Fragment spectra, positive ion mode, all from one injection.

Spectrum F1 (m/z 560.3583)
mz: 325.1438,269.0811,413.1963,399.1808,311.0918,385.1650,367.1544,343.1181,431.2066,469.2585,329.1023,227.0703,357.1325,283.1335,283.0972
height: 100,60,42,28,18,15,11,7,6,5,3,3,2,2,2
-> Likely formula C32H46O7 ([M+NH4]+, ion C32H50NO7+). Some main peaks are unassigned, so the spectrum may be mixed. tR 11.0 min.

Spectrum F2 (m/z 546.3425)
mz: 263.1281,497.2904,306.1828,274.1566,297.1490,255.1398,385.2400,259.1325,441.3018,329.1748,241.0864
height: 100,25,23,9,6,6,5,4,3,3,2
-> Best ion formula, uncertain: C31H48NO7+. This ion alone may not settle the call. tR 11.3 min.
Annotated peaks: 497.2904 = C30H41O6+ (CH7NO lost); 306.1828 = C18H26O4+•; 297.1490 = C19H21O3+; 263.1281 = C15H19O4+; 259.1325 = C16H19O3+

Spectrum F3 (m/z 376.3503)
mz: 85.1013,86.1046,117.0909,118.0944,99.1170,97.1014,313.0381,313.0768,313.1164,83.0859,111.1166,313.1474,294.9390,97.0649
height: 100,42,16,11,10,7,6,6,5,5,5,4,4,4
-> Best ion formula, uncertain: C22H47O4+. What was isolated is the M+1 isotope of that ion. tR 11.8 min.

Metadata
Source given for the study: Ocean Environmental Samples
Mass spectrometer: Q Exactive
Method: Q Exactive LC-MS
Project: 220420 PlumesBlooms EnvMetabOrbi
MassIVE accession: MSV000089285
